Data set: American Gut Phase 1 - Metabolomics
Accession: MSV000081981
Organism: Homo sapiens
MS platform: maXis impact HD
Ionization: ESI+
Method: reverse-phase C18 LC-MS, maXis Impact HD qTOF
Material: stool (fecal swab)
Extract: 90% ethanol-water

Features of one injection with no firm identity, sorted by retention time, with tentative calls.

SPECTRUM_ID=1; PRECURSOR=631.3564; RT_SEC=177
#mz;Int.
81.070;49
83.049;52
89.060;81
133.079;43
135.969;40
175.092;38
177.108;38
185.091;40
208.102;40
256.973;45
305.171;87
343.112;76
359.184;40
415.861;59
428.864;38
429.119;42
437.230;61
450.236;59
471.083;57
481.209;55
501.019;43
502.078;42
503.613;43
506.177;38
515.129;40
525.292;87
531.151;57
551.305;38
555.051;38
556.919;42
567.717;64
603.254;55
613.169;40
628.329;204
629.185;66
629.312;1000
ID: Tentative composition C28H55O15+. This scan alone may not settle the call. Much of the strong signal is not assigned to this ion.

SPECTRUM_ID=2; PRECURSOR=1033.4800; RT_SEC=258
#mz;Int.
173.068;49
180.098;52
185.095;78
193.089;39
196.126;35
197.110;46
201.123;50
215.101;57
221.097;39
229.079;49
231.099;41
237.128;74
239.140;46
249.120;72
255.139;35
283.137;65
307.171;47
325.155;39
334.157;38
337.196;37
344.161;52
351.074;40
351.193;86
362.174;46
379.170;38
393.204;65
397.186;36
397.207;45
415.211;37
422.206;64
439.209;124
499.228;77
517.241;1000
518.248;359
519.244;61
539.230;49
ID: The ion is C56H73O18+. This scan alone may not settle the call. Estimated probability 0.95.
Fragment ions: 185.095: C13H13O+; 237.128: C17H17O+; 283.137: C11H23O8+; 351.193: C23H27O3+; 393.204: C25H29O4+; 397.207: C17H33O10+; 439.209: C26H31O6+; 499.228: C35H31O3+; 517.241: C28H37O9+; 518.248: C28H38O9+•

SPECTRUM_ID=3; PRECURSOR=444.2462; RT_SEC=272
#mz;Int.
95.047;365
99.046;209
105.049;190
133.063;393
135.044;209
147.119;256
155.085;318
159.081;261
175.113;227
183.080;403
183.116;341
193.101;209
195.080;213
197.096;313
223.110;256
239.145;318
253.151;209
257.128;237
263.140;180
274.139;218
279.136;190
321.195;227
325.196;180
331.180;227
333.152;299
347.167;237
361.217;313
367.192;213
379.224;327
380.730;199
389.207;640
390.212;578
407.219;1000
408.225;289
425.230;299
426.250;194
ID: Tentative composition C26H35O6+. The selected precursor is its M+1 isotope peak.

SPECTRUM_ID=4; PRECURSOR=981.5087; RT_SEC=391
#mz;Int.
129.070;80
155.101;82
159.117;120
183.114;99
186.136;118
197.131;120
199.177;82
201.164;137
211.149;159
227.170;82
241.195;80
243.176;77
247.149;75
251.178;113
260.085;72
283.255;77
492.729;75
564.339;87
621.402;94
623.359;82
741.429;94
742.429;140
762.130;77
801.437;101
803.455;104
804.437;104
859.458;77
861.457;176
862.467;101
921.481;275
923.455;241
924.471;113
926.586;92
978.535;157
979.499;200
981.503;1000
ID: Tentative composition C48H78NaO19+. This scan alone may not settle the call. Estimated probability 0.83.
Fragment ions: 129.070: C10H9+; 159.117: C12H15+; 197.131: C15H17+; 201.164: C15H21+; 241.195: C18H25+; 247.149: C19H19+; 564.339: C33H49NaO6+•; 621.402: C35H57O9+; 741.429: C35H65O16+; 801.437: C42H66NaO13+; 921.481: C46H74NaO17+ loss of C2H4O2; 923.455: C45H72NaO18+ loss of C3H6O

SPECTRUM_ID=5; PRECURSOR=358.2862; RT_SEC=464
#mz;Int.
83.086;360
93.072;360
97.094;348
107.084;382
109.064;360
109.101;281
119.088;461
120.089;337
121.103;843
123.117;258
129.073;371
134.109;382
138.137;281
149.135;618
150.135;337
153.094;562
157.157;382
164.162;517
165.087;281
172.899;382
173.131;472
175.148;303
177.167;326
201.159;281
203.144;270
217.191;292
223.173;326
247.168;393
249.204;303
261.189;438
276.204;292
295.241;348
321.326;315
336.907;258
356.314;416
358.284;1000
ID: By mass alone: 123.117 C9H15+, 109.101 C8H13+.

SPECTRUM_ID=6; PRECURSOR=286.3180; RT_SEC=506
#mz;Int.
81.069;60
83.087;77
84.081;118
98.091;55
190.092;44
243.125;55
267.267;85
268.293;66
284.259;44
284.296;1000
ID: By mass alone: 84.081 C5H10N+, 81.069 C6H9+.
